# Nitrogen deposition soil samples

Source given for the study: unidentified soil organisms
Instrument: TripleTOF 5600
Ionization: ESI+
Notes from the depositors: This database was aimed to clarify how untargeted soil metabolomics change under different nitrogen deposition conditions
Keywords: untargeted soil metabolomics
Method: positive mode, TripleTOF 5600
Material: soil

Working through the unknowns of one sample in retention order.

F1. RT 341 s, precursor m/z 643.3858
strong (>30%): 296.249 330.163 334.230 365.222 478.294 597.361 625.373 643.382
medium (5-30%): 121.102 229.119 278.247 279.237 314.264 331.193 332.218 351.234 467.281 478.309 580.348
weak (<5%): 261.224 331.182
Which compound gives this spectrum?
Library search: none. Candidate ion formulas, none certain: C41H50F3N2O+, score 0.83; C38H51N4O5+, score 0.14. The first would be C41H49F3N2O as [M+H]+. If C41H50F3N2O+: fragment formulas: 625.373 C41H48F3N2+, 478.309 C34H40NO+, 365.222 C21H28F3N2+, 351.234 C22H30F3+, 331.182 C22H23N2O+, 314.264 C19H34F2N+, 278.247 C18H32NO+, 261.224 C18H29O+, 229.119 C13H16F3+. Neutral losses: H2O to 625.373.

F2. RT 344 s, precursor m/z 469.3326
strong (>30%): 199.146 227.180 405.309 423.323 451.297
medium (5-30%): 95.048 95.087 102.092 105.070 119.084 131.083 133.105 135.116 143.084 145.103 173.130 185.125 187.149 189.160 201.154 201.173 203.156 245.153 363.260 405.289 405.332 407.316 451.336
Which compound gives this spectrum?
Composition C30H45O4+; not identified further. Another ion of the same compound would help confirm this.

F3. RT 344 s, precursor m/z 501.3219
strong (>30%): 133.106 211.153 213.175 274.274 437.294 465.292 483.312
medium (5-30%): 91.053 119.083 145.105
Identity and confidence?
Tentative composition C30H45O6+. Another ion of the same compound would help confirm this.
